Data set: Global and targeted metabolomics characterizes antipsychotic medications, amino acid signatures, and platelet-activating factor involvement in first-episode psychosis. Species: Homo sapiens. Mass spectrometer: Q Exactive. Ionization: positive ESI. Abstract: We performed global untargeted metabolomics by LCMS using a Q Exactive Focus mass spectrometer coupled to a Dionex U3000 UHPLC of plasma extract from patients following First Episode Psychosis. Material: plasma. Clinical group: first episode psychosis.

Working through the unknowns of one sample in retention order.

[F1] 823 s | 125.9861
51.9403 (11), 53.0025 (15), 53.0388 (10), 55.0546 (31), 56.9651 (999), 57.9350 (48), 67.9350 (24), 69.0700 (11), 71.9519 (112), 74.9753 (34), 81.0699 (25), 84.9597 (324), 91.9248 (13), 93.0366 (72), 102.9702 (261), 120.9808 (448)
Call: Reads as inorganic or metal-containing ion.

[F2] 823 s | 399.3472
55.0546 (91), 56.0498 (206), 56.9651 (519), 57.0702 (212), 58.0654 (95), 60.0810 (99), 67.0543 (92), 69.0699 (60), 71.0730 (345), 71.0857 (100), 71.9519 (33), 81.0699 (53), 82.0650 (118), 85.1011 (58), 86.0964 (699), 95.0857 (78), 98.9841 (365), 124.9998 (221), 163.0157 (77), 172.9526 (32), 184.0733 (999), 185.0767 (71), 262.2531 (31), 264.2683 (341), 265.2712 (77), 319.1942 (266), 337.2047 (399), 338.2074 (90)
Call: Small ions: 86.0964 C5H12N+, 82.0650 C5H8N+, 71.0857 C5H11+, 57.0702 C4H9+, 56.0498 C3H6N+. Formula: undetermined. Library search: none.

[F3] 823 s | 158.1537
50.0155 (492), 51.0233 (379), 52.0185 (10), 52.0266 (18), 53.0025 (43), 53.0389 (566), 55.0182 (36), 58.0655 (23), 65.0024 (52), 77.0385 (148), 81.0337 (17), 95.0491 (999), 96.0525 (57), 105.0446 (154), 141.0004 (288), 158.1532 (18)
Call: Formula: undetermined. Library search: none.

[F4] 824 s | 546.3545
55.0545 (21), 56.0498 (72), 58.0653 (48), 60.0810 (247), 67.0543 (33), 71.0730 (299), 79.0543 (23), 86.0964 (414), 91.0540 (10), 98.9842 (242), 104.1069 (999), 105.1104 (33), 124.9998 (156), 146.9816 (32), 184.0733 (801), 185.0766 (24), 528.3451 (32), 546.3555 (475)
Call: A weak lead: LPC 20:3, C28H52NO7P, [M+H]+.

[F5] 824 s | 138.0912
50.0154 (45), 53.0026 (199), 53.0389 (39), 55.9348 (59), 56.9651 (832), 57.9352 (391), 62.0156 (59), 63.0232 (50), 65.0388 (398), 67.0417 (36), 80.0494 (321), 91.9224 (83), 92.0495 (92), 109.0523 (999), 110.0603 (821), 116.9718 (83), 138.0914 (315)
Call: Mass differences fit C2H4 to 110.0603. Fragment formulas: 110.0603 C6H8NO+, 92.0495 C6H6N+, 80.0494 C5H6N+, 65.0388 C5H5+, 63.0232 C5H3+, 53.0026 C3HO+. [M+H]+ of C8H11NO; best candidate, uncertain: p-phenetidine, CCOc1ccc(N)cc1.
Possible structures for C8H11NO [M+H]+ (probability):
0.61 p-phenetidine, CCOc1ccc(N)cc1
0.05 o-phenetidine, CCOc1ccccc1N
0.34 other

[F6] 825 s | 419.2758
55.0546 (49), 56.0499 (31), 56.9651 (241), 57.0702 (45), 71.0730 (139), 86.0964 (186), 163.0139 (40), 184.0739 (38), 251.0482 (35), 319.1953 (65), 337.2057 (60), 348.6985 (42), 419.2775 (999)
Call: Small ions: 86.0964 C5H12N+, 57.0702 C4H9+, 56.0499 C3H6N+, 55.0546 C4H7+. Formula: undetermined. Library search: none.

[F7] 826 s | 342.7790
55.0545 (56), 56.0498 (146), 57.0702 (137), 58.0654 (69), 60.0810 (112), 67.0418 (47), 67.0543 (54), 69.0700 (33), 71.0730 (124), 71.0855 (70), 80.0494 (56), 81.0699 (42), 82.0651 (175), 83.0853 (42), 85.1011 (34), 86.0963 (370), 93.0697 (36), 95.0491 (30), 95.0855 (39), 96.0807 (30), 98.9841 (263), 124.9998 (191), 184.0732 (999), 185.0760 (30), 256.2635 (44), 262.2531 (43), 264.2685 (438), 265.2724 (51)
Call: Small ions: 86.0963 C5H12N+, 82.0651 C5H8N+, 60.0810 C3H10N+, 57.0702 C4H9+, 56.0498 C3H6N+. Formula: undetermined. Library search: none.

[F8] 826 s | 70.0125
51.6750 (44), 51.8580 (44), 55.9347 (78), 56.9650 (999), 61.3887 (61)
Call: Reads as inorganic or metal-containing ion.

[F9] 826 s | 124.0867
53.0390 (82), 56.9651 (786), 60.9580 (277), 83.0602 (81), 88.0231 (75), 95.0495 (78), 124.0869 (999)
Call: Reads as inorganic or metal-containing ion.

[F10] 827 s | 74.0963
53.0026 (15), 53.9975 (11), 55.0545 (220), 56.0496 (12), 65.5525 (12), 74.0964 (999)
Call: Best ion formula, uncertain: C4H12N+.

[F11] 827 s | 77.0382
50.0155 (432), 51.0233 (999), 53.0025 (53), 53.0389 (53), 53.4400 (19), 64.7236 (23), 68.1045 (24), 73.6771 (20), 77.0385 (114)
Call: [M+H-H2O]+ of C6H6O; best candidate, uncertain: Phenol, Oc1ccccc1.
Possible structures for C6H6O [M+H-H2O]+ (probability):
0.67 Phenol, Oc1ccccc1
0.33 other

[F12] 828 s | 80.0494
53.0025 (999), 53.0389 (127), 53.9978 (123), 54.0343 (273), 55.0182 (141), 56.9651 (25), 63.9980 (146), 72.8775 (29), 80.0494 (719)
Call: Mass differences fit HCN to 53.0389. Ion formula C5H6N+; adduct and structure open. A better scan would help confirm this. Much of the strong signal is not assigned to this ion.

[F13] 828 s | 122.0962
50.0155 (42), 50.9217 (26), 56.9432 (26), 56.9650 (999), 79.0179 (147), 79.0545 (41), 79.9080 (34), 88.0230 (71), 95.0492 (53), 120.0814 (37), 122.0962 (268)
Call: Ion formula C8H12N+; adduct and structure open. A better scan would help confirm this. Much of the strong signal is not assigned to this ion.

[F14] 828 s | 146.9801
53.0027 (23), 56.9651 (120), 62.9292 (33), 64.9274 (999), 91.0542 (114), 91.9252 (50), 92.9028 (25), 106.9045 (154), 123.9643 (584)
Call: Reads as inorganic or metal-containing ion.

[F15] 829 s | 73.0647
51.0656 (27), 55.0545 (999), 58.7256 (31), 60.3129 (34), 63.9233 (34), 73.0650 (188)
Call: Mass differences fit H2O to 55.0545. C4H9O+; most likely C4H8O as [M+H]+. No structure assigned. Likely class: Organooxygen compounds.
Possible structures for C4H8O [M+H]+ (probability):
0.35 2-methylpropanal, CC(C)C=O
0.16 Butanone, CCC(C)=O
0.10 Butanal, CCCC=O
0.39 other

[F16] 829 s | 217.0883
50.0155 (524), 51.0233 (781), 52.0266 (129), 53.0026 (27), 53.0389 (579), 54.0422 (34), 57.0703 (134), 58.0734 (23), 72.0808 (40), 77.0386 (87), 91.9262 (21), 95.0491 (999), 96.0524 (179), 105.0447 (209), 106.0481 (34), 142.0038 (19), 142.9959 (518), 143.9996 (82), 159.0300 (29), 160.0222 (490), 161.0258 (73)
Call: Small ions: 95.0491 C6H7O+, 57.0703 C4H9+, 53.0389 C4H5+, 51.0233 C4H3+. Formula candidates: C10H17O3S+ (50% of fragment height). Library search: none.

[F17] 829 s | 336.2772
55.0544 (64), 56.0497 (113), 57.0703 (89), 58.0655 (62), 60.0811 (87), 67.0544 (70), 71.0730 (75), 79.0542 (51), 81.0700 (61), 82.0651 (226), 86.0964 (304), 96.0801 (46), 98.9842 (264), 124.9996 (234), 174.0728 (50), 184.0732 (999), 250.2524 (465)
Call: Small ions: 86.0964 C5H12N+, 82.0651 C5H8N+, 60.0811 C3H10N+, 57.0703 C4H9+, 56.0497 C3H6N+. Formula: undetermined. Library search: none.

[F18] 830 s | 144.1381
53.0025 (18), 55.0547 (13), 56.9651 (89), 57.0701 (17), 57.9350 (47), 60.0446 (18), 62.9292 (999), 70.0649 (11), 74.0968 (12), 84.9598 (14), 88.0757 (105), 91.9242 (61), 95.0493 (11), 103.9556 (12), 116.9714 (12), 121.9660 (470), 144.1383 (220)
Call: Mass differences fit C4H8 to 88.0757. Ion formula C8H18NO+; adduct and structure open. A better scan would help confirm this. Much of the strong signal is not assigned to this ion.

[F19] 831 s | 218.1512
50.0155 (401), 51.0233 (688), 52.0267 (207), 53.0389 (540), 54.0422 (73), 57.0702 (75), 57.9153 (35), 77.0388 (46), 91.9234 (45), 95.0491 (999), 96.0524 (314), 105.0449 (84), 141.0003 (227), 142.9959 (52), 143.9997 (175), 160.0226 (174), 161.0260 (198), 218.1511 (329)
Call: C12H21NNaO+; most likely C12H21NO as [M+Na]+. No structure assigned. Another ion of the same compound would help confirm this.
